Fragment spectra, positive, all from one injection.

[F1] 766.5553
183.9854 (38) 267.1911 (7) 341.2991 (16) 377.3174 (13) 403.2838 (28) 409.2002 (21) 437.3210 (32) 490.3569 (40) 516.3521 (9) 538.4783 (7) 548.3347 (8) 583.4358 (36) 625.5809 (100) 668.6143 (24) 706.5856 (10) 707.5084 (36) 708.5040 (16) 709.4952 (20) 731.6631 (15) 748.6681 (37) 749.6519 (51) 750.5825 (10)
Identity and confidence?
Best ion formula, uncertain: C40H81NO10P+. A better scan would help confirm this. Observed at 2835 s.

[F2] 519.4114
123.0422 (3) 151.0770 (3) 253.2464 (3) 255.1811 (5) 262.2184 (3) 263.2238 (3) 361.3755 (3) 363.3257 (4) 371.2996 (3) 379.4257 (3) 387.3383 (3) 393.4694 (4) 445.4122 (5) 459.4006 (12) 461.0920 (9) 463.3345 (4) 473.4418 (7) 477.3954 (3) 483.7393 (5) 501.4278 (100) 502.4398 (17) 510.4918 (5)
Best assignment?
Best ion formula, uncertain: C31H55N2O4+. A better scan would help confirm this. Observed at 2912 s.

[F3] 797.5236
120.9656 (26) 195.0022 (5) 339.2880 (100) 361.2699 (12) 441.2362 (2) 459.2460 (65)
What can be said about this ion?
Best ion formula, uncertain: C42H79NaO10P+. Observed at 2885 s.
Peak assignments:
459.2460 C21H41NaO7P+
361.2699 C21H38NaO3+
339.2880 C21H39O3+
195.0022 C3H9NaO6P+

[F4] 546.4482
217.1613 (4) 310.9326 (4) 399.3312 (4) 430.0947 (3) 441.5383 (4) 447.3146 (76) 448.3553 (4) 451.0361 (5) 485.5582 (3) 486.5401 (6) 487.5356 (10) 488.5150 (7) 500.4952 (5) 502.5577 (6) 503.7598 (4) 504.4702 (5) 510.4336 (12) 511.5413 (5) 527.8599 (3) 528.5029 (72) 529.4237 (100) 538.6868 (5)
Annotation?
Best ion formula, uncertain: C34H60NO4+. Observed at 2900 s.

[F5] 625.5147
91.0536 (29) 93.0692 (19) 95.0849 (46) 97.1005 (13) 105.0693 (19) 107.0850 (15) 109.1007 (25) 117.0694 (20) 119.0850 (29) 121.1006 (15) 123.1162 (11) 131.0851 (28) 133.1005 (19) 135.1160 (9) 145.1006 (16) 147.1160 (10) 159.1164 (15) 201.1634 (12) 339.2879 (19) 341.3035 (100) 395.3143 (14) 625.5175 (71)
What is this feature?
Best ion formula, uncertain: C41H69O4+. Observed at 2855 s.
Peak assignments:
625.5175 C41H69O4+ precursor
395.3143 C24H43O4+
341.3035 C21H41O3+
339.2879 C21H39O3+
201.1634 C15H21+
159.1164 C12H15+
147.1160 C11H15+
145.1006 C11H13+
135.1160 C10H15+
133.1005 C10H13+
131.0851 C10H11+
123.1162 C9H15+
121.1006 C9H13+
119.0850 C9H11+
117.0694 C9H9+
109.1007 C8H13+
107.0850 C8H11+
105.0693 C8H9+
97.1005 C7H13+
95.0849 C7H11+
93.0692 C7H9+
91.0536 C7H7+

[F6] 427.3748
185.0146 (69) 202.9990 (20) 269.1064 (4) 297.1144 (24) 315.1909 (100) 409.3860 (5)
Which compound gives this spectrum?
The ion is C26H51O4+. A better scan would help confirm this. Some main peaks are unassigned, so the spectrum may be mixed. Observed at 2884 s.

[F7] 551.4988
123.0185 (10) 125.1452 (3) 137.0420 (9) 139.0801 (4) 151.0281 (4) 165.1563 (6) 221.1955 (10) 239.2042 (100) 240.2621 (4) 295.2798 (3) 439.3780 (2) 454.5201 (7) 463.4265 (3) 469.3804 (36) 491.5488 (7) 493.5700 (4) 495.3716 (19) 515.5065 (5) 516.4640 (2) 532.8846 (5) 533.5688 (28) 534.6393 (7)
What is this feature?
The ion is C35H67O4+. A better scan would help confirm this. Observed at 2893 s.

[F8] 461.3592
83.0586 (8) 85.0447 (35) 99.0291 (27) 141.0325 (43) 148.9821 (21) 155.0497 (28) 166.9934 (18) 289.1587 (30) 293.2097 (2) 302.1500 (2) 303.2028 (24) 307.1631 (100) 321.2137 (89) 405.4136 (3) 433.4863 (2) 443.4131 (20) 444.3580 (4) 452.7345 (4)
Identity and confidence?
The ion is C29H49O4+. A better scan would help confirm this. Some main peaks are unassigned, so the spectrum may be mixed. Observed at 2844 s.

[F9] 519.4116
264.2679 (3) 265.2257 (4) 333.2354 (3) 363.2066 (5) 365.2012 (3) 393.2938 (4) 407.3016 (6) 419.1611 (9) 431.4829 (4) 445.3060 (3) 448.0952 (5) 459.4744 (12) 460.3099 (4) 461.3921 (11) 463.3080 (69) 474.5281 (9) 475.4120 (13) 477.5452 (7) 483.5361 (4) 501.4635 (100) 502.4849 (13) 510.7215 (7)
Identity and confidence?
Best ion formula, uncertain: C31H55N2O4+. A better scan would help confirm this. Some main peaks are unassigned, so the spectrum may be mixed. Observed at 2851 s.

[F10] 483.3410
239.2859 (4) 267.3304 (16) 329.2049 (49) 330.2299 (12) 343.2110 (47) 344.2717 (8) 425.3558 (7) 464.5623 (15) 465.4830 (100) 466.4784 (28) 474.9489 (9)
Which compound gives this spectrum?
The ion is C29H48NaO4+. A better scan would help confirm this. Observed at 2862 s.

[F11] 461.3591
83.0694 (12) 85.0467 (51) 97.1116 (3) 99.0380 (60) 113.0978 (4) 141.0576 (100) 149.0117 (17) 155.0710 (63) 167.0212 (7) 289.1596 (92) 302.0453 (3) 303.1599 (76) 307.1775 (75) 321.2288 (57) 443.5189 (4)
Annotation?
The ion is C29H49O4+. A better scan would help confirm this. Some main peaks are unassigned, so the spectrum may be mixed. Observed at 2903 s.

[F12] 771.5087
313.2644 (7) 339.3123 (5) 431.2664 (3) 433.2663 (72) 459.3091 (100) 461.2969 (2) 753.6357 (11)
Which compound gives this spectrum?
Best ion formula, uncertain: C40H77NaO10P+. A better scan would help confirm this. Observed at 2859 s.

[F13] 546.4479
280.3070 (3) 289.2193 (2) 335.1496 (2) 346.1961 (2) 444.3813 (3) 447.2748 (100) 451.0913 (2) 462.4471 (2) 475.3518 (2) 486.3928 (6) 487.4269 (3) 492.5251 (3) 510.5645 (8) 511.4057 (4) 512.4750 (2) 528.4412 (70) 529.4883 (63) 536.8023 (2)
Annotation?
Best ion formula, uncertain: C34H60NO4+. Observed at 2833 s.

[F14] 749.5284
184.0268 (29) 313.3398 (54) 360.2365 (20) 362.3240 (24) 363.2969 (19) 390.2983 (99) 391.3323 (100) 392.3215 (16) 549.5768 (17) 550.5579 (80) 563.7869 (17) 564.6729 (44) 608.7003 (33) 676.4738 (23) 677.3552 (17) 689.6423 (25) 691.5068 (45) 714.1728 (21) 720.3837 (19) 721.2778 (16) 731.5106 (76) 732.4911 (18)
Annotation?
Best ion formula, uncertain: C40H78O10P+. A better scan would help confirm this. Observed at 2845 s.

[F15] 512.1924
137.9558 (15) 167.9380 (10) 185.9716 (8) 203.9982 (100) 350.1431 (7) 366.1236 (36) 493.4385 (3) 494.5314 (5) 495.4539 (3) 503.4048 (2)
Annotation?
Tentatively globo-H, CC(=O)NC1C(O)OC(CO)C(O)C1OC1OC(CO)C(O)C(O)C1OC1OC(C)C(O)C(O)C1O or a related isomer (C20H35NO15, [M+H-H2O]+). Class: Organooxygen compounds. A better scan would help confirm this. Observed at 2836 s.
Peak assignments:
366.1236 C10H24NO13+ (C10H10O lost)
350.1431 C14H24NO9+ (C6H10O5 lost)
203.9982 C2H6NO10+
Structure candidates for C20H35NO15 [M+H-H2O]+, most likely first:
globo-H, CC(=O)NC1C(O)OC(CO)C(O)C1OC1OC(CO)C(O)C(O)C1OC1OC(C)C(O)C(O)C1O 0.28
Glycan Le-X Trisaccharide, CC(=O)NC1C(O)OC(CO)C(OC2OC(CO)C(O)C(O)C2O)C1OC1OC(C)C(O)C(O)C1O 0.07
Glycan Le-A Trisaccharide, CC(=O)NC1C(O)OC(CO)C(OC2OC(C)C(O)C(O)C2O)C1OC1OC(CO)C(O)C(O)C1O 0.05
other 0.60

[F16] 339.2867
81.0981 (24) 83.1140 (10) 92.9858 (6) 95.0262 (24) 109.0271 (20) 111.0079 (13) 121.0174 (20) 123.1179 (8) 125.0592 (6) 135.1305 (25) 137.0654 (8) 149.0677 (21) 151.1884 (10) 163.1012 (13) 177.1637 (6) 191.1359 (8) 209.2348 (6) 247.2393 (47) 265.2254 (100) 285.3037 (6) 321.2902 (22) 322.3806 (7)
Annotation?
The ion is C21H39O3+. A better scan would help confirm this. Some main peaks are unassigned, so the spectrum may be mixed. Observed at 2858 s.

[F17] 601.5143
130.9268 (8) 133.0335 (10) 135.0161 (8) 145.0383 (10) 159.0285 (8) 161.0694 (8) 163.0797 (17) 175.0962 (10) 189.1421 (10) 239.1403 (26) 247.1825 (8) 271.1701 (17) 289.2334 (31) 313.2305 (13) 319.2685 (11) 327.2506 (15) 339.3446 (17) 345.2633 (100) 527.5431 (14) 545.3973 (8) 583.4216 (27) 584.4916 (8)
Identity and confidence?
The ion is C39H69O4+. A better scan would help confirm this. Observed at 2827 s.

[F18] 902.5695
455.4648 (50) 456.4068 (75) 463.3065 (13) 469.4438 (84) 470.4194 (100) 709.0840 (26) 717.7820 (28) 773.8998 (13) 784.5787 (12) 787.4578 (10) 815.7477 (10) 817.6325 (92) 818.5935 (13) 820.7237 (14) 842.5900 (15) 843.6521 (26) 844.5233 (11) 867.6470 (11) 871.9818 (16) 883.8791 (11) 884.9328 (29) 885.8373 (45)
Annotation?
Best ion formula, uncertain: C47H85NO13P+. A better scan would help confirm this. Observed at 2860 s.

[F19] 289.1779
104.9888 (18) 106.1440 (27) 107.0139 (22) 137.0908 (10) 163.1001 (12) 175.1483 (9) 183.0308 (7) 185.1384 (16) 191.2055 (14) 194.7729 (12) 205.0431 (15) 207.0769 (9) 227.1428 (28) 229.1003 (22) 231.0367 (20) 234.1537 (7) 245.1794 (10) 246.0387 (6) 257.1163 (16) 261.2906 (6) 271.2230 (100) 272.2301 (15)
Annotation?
Best ion formula, uncertain: C18H25O3+. Some main peaks are unassigned, so the spectrum may be mixed. Observed at 2870 s.

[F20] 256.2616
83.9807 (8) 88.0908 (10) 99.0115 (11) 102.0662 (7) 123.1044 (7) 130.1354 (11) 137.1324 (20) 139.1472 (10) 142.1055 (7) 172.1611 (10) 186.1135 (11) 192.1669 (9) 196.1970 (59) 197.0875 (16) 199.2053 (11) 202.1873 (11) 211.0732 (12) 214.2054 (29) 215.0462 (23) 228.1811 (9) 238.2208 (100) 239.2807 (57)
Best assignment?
Best ion formula, uncertain: C16H34NO+. Some main peaks are unassigned, so the spectrum may be mixed. Observed at 2852 s.

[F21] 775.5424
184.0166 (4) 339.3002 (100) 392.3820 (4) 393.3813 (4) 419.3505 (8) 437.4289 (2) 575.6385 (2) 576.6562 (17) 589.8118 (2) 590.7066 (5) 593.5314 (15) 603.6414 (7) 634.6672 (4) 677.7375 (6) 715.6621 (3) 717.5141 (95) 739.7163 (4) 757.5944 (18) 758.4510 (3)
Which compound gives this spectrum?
Best ion formula, uncertain: C42H80O10P+. A better scan would help confirm this. Some main peaks are unassigned, so the spectrum may be mixed. Observed at 2895 s.

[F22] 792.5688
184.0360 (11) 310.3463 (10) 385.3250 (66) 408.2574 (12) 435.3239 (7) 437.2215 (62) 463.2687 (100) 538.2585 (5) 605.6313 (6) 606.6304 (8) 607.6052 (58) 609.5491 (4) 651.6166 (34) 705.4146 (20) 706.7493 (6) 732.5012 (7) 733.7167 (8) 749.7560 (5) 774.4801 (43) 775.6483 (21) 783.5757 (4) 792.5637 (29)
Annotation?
Best ion formula, uncertain: C42H83NO10P+. Observed at 2874 s.

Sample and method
Organism or sample type: Homo sapiens
MS platform: LTQ Orbitrap Velos
Preparation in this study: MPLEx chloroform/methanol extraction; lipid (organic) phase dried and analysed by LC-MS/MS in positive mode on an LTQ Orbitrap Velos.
Run details: method: lipidomics, positive mode; material: Calu-3 2B4 cells; time: 7 hours; treatment: mock infection
Data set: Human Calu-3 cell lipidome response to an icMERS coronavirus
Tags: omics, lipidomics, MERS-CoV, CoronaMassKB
